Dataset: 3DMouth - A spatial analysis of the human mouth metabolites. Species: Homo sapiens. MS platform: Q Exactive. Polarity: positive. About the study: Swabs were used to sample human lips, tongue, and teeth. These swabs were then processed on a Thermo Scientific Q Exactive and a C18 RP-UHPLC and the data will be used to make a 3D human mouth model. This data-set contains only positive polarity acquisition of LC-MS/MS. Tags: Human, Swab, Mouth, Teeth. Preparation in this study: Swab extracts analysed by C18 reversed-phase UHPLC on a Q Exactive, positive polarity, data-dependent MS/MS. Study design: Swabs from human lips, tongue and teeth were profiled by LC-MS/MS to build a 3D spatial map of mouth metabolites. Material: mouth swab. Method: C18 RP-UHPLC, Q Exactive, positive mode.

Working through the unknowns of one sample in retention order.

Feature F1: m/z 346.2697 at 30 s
84.0818, Intensität 1 | 100.0770, Intensität 4 | 102.0916, Intensität 18 C5H12NO+ | 103.0955, Intensität 1 | 112.0767, Intensität 1 | 114.0915, Intensität 100 C6H12NO+ | 115.0948, Intensität 7 | 136.0617, Intensität 6 | 146.1194, Intensität 6 C7H16NO2+ | 158.1175, Intensität 13 C8H16NO2+ | 159.1233, Intensität 2 | 186.1506, Intensität 1 | 202.1457, Intensität 2 | 214.1832, Intensität 2 | 215.1786, Intensität 7 C16H23+ | 229.1934, Intensität 2 | 289.2173, Intensität 3
ID: Ion formula probably C22H36NO2+. Estimated probability 0.74.

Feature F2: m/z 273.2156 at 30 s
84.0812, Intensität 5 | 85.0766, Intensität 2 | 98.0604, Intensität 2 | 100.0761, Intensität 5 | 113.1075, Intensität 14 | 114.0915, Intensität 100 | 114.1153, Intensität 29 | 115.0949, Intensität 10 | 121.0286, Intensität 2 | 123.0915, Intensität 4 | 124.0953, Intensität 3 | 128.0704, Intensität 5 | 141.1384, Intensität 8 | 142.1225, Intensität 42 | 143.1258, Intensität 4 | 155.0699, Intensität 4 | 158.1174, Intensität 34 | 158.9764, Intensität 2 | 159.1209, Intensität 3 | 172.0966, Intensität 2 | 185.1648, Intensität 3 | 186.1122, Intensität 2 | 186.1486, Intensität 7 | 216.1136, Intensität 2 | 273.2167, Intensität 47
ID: Fragments with one fitting formula: 141.1384 C8H17N2+, 113.1075 C6H13N2+, 84.0812 C5H10N+. Tentative formulas, best first: C14H29N2O3+ 0.16. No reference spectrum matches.

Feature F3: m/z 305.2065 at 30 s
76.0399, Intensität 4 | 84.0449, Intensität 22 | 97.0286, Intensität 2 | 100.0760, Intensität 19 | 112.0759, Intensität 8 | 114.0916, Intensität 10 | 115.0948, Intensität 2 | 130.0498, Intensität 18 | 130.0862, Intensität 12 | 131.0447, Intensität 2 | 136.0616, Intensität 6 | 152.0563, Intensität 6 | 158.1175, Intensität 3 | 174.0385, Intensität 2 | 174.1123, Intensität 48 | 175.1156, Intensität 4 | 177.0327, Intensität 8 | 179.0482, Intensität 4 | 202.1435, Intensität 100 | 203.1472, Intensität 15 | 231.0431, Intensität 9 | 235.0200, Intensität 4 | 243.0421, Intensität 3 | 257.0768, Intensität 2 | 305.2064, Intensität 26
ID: Tentative formulas, best first: C14H29N2O5+ 0.25. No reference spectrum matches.

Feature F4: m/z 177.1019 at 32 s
88.0220, Intensität 5 | 88.0771, Intensität 5 C4H10NO+ loss of C6H3N | 91.0556, Intensität 8 C7H7+ loss of C3H6N2O | 95.0163, Intensität 7 | 106.0653, Intensität 7 C7H8N+ loss of C3H5NO | 114.0917, Intensität 11 | 118.0653, Intensität 4 C8H8N+ loss of C2H5NO | 119.0492, Intensität 25 C8H7O+ loss of C2H6N2 | 123.0917, Intensität 20 C7H11N2+ loss of C3H2O | 124.0758, Intensität 18 C7H10NO+ loss of C3H3N | 128.0905, Intensität 4 | 128.9508, Intensität 8 | 130.9834, Intensität 6 | 132.0697, Intensität 7 | 132.1019, Intensität 7 | 133.0313, Intensität 10 | 135.0553, Intensität 22 C7H7N2O+ loss of C3H6 | 135.0916, Intensität 38 C8H11N2+ loss of C2H2O | 146.9613, Intensität 10 | 149.0709, Intensität 11 C8H9N2O+ loss of C2H4 | 153.9563, Intensität 4 | 153.9976, Intensität 6 | 154.9415, Intensität 10 | 159.0937, Intensität 15 C10H11N2+ loss of H2O | 161.0347, Intensität 4 | 161.0707, Intensität 52 C9H9N2O+ loss of CH4 | 172.9522, Intensität 70 | 177.1020, Intensität 100 C10H13N2O+ precursor
ID: Likely formula C10H12N2O ([M+H]+, ion C10H13N2O+). Estimated probability 0.85.

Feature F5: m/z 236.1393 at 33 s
88.0761, Intensität 100 C4H10NO+ | 89.0610, Intensität 6 | 101.0611, Intensität 3 | 111.0450, Intensität 3 | 114.0917, Intensität 13 C6H12NO+ | 133.0774, Intensität 3 | 149.0707, Intensität 64 C8H9N2O+ loss of C4H9NO | 149.1084, Intensität 5 C9H13N2+ loss of C3H5NO2 | 155.0701, Intensität 19 | 158.1179, Intensität 11 C8H16NO2+ loss of C4H2N2 | 163.0294, Intensität 5 | 167.1193, Intensität 3 | 173.0831, Intensität 9 | 175.0878, Intensität 3 | 176.0816, Intensität 46 C9H10N3O+ loss of C3H8O | 187.0984, Intensität 6 | 193.0973, Intensität 4 C10H13N2O2+ loss of C2H5N | 193.1113, Intensität 19 | 194.1286, Intensität 11 C10H16N3O+ loss of C2H2O | 201.9255, Intensität 10 | 203.9412, Intensität 9 | 207.1364, Intensität 56 | 208.1427, Intensität 9 | 213.9223, Intensität 34 | 214.0894, Intensität 7 | 218.0955, Intensität 5 | 219.1149, Intensität 3 | 236.1405, Intensität 16 C12H18N3O2+ precursor
ID: Likely formula C12H17N3O2 ([M+H]+, ion C12H18N3O2+). A better scan would help confirm this. Estimated probability 0.90.
Ranked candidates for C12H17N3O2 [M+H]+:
  N-(3-amino-4-methylphenyl)morpholine-4-carboxamide, Cc1ccc(NC(=O)N2CCOCC2)cc1N (0.21)
  N-(5-amino-2-methylphenyl)morpholine-4-carboxamide, Cc1ccc(N)cc1NC(=O)N1CCOCC1 (0.04)
  not listed (0.75)

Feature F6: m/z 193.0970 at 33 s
88.0397, Intensität 4 C3H6NO2+ | 89.0602, Intensität 100 | 100.0759, Intensität 4 | 106.0655, Intensität 5 C7H8N+ loss of C3H5NO2 | 107.0703, Intensität 8 | 114.0915, Intensität 3 | 121.0761, Intensität 4 C7H9N2+ loss of C3H4O2 | 123.0919, Intensität 4 | 133.0858, Intensität 29 | 135.0439, Intensität 21 C8H7O2+ loss of C2H6N2 | 135.0552, Intensität 15 C7H7N2O+ loss of C3H6O | 141.9704, Intensität 3 | 147.0912, Intensität 4 C9H11N2+ loss of CH2O2 | 148.0629, Intensität 4 | 149.0709, Intensität 31 C8H9N2O+ loss of C2H4O | 149.1071, Intensität 4 C9H13N2+ loss of CO2 | 151.0860, Intensität 3 | 151.0966, Intensität 5 | 161.0340, Intensität 7 | 170.9730, Intensität 7 | 170.9967, Intensität 3 | 175.0864, Intensität 37 C10H11N2O+ loss of H2O | 176.0913, Intensität 5 | 177.0658, Intensität 11 C9H9N2O2+ loss of CH4 | 177.1015, Intensität 21 | 178.0609, Intensität 72 | 188.9244, Intensität 17 | 193.0969, Intensität 47 C10H13N2O2+ precursor
ID: Likely formula C10H12N2O2 ([M+H]+, ion C10H13N2O2+). Estimated probability 0.84.

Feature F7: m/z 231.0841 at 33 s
84.9610, Intensität 5 | 85.0289, Intensität 57 C4H5O2+ | 86.0331, Intensität 6 | 88.0228, Intensität 6 | 100.0772, Intensität 11 C5H10NO+ | 101.0612, Intensität 7 C5H9O2+ | 102.0916, Intensität 31 | 111.0444, Intensität 15 C6H7O2+ | 113.0851, Intensität 21 | 113.9651, Intensität 5 | 114.0916, Intensität 69 C6H12NO+ | 115.0965, Intensität 6 | 128.0706, Intensität 10 C6H10NO2+ | 129.0546, Intensität 9 | 130.0862, Intensität 100 | 131.0913, Intensität 7 | 146.1191, Intensität 5 | 155.0704, Intensität 15 | 158.1172, Intensität 19 | 171.0675, Intensität 13 C9H7N4+ loss of H5NaO2 | 173.0809, Intensität 38 | 188.9271, Intensität 5 | 193.9316, Intensität 5 | 207.0568, Intensität 6 | 210.9545, Intensität 9 | 211.9438, Intensität 10 | 217.1069, Intensität 37 | 221.0953, Intensität 7
ID: Ion formula probably C9H12N4NaO2+. A better scan would help confirm this. Estimated probability 0.76.

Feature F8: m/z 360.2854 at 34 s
85.0290, Intensität 7 C4H5O2+ | 97.0300, Intensität 2 | 100.0769, Intensität 1 | 100.1130, Intensität 2 | 112.0772, Intensität 3 | 114.0915, Intensität 100 C6H12NO+ | 115.0963, Intensität 9 | 118.0879, Intensität 8 C5H12NO2+ | 123.0977, Intensität 1 | 127.0407, Intensität 4 | 145.0513, Intensität 6 C6H9O4+ | 145.1096, Intensität 31 | 158.1174, Intensität 18 C8H16NO2+ | 159.1227, Intensität 2 | 166.0875, Intensität 1 | 229.1908, Intensität 17 C12H25N2O2+ | 230.1974, Intensität 3 | 360.2849, Intensität 21 C18H38N3O4+ precursor
ID: Ion formula probably C18H38N3O4+. Estimated probability 0.53.

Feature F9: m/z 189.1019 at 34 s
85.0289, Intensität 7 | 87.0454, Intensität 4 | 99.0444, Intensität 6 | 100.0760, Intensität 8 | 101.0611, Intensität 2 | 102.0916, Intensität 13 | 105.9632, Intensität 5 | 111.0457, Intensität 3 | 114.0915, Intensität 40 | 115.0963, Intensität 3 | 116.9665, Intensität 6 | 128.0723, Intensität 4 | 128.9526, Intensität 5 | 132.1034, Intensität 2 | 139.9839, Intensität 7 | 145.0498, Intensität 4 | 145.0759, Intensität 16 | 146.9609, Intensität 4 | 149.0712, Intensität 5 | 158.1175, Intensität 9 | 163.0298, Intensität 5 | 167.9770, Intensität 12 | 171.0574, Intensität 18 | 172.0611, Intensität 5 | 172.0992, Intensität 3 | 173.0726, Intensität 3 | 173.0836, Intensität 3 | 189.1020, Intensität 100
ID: Ion formula probably C11H13N2O+. A better scan would help confirm this.

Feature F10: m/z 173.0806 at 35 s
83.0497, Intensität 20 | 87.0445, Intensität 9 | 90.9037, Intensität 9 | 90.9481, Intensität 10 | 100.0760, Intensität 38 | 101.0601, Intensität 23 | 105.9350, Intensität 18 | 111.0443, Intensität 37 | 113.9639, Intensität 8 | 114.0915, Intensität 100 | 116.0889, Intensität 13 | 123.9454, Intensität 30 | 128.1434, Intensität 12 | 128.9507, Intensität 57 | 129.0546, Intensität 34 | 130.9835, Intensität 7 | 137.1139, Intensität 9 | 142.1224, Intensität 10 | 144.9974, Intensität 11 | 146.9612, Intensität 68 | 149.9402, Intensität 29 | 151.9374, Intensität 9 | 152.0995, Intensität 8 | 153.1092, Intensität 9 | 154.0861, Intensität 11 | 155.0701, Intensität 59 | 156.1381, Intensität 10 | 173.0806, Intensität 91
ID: Composition C8H13O4+; not identified further. A better scan would help confirm this. Much of the strong signal is not assigned to this ion.

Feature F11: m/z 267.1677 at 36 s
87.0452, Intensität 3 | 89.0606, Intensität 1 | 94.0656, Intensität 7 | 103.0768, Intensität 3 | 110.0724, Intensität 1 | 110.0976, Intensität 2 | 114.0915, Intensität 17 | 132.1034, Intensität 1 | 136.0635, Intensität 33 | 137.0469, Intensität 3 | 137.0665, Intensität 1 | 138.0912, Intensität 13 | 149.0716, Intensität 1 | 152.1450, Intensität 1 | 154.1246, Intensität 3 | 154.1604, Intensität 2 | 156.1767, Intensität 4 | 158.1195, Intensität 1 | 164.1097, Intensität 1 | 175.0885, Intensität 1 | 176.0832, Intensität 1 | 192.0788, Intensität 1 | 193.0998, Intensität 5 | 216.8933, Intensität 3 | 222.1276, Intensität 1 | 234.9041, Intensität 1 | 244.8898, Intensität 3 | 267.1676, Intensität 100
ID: Fragments with one fitting formula: 156.1767 C10H22N+, 154.1604 C10H20N+, 110.0976 C7H12N+, 87.0452 C4H7O2+. Tentative formulas, best first: C14H23N2O3+ 0.12. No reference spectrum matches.

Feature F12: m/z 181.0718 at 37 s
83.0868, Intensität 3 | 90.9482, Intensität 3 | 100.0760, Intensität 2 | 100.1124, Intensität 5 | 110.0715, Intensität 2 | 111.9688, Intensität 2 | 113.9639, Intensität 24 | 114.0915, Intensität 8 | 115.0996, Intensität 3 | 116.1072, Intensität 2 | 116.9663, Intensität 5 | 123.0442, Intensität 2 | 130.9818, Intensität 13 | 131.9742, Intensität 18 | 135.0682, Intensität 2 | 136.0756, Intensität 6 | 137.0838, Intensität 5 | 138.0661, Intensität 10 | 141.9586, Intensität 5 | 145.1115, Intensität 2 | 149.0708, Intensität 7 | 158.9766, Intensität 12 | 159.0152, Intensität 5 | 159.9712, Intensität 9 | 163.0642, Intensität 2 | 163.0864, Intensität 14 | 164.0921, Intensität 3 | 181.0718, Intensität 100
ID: Likely formula C7H8N4O2 ([M+H]+, ion C7H9N4O2+).

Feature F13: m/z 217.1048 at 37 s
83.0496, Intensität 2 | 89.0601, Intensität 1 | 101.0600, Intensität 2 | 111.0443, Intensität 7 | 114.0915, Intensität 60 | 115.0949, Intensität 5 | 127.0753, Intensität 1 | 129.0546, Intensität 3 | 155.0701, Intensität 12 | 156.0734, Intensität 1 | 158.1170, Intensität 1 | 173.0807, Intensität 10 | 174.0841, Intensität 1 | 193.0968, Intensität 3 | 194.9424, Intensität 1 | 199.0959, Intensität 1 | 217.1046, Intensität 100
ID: Tentative formulas, best first: C9H14N4NaO+ 0.30. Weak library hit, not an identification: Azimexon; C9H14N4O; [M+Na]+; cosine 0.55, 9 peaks.

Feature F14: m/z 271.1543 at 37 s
84.0812, Intensität 2 | 100.0761, Intensität 2 | 100.1123, Intensität 4 | 106.0655, Intensität 5 C7H8N+ | 108.0682, Intensität 6 | 112.0759, Intensität 3 | 113.1075, Intensität 3 | 114.0915, Intensität 96 C6H12NO+ | 114.1150, Intensität 5 | 114.1278, Intensität 5 | 115.0949, Intensität 4 | 123.0917, Intensität 91 C7H11N2+ | 124.0952, Intensität 8 | 139.0753, Intensität 3 | 140.1071, Intensität 5 C8H14NO+ | 141.1382, Intensität 8 | 142.1225, Intensität 12 | 149.0708, Intensität 5 C8H9N2O+ | 156.1745, Intensität 100 | 157.1779, Intensität 20 | 158.1174, Intensität 12 | 167.1226, Intensität 6 | 185.1647, Intensität 3 | 186.1485, Intensität 2 | 186.2215, Intensität 2 | 243.1696, Intensität 6 | 244.1735, Intensität 3 | 271.1580, Intensität 13 C15H19N4O+ precursor
ID: Ion formula probably C15H19N4O+. Estimated probability 0.70.
Ranked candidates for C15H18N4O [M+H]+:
  1,3-bis(5-amino-2-methylphenyl)urea, Cc1ccc(N)cc1NC(=O)Nc1cc(N)ccc1C (0.45)
  1,3-bis(3-amino-4-methylphenyl)urea, Cc1ccc(NC(=O)Nc2ccc(C)c(N)c2)cc1N (0.05)
  1,3-bis(3-amino-2-methylphenyl)urea, Cc1c(N)cccc1NC(=O)Nc1cccc(N)c1C (0.03)
  not listed (0.47)

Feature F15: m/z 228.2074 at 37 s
114.0915, Intensität 100 C6H12NO+ | 115.0949, Intensität 7 | 140.1087, Intensität 11 C8H14NO+ loss of C4H12N2 | 141.1104, Intensität 4 | 142.1226, Intensität 3 | 158.1198, Intensität 2 | 228.2102, Intensität 13 C12H26N3O+ precursor
ID: Ion formula probably C12H26N3O+. Estimated probability 0.68.

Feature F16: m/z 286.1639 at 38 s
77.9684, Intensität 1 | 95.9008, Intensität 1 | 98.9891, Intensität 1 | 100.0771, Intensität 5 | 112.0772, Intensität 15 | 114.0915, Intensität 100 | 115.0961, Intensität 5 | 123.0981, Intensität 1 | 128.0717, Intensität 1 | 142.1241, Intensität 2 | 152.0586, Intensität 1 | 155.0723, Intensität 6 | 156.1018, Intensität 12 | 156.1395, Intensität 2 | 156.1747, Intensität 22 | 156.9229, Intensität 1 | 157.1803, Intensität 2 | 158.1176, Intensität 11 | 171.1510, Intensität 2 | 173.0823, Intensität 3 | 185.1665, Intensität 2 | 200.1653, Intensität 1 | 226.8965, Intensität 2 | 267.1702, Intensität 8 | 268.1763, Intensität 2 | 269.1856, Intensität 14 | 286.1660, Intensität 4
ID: Tentative formulas, best first: C14H24NO5+ 0.59. If C14H24NO5+: fragment formulas: 158.1176 C8H16NO2+, 156.1747 C10H22N+, 156.1018 C8H14NO2+, 114.0915 C6H12NO+, 112.0772 C6H10NO+, 100.0771 C5H10NO+. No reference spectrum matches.

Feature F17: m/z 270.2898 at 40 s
100.1124, Intensität 2 | 114.0916, Intensität 9 | 114.1278, Intensität 3 | 123.0918, Intensität 11 | 139.0752, Intensität 4 | 140.1068, Intensität 2 | 156.1746, Intensität 100 C10H22N+ | 157.1780, Intensität 13 | 167.1227, Intensität 2 | 270.2897, Intensität 1 C16H36N3+ precursor
ID: Ion formula probably C16H36N3+. Estimated probability 0.61.

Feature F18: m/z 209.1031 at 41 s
106.0654, Intensität 2 | 121.0761, Intensität 2 | 124.0757, Intensität 1 | 134.0472, Intensität 2 | 147.0550, Intensität 4 | 149.0708, Intensität 28 C8H9N2O+ loss of CH4N2O | 150.0747, Intensität 2 | 175.0501, Intensität 10 | 175.0863, Intensität 16 | 176.0535, Intensität 1 | 192.0765, Intensität 100 C9H10N3O2+ loss of NH3 | 193.0795, Intensität 12 | 193.0970, Intensität 21 | 194.1002, Intensität 1 | 209.1033, Intensität 4 C9H13N4O2+ precursor
ID: Likely formula C9H12N4O2 ([M+H]+, ion C9H13N4O2+). Estimated probability 0.72.
Ranked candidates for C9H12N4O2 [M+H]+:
  [3-(carbamoylamino)-4-methylphenyl]urea, Cc1ccc(NC(N)=O)cc1NC(N)=O (0.41)
  [3-(carbamoylamino)-2-methylphenyl]urea, Cc1c(NC(N)=O)cccc1NC(N)=O (0.03)
  not listed (0.56)

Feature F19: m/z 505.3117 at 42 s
83.0496, Intensität 1 | 89.0602, Intensität 2 | 111.0442, Intensität 3 | 114.0915, Intensität 39 C6H12NO+ | 115.0949, Intensität 2 | 129.0547, Intensität 1 | 155.0701, Intensität 27 | 156.0735, Intensität 2 | 158.1174, Intensität 100 C8H16NO2+ | 159.1208, Intensität 9 | 173.0807, Intensität 9 C8H13O4+ | 174.0841, Intensität 1 | 217.1069, Intensität 2 | 261.1328, Intensität 19 C12H21O6+ | 262.1364, Intensität 3 | 505.3113, Intensität 42 C24H45N2O9+ precursor
ID: Ion formula probably C24H45N2O9+. Estimated probability 0.50.
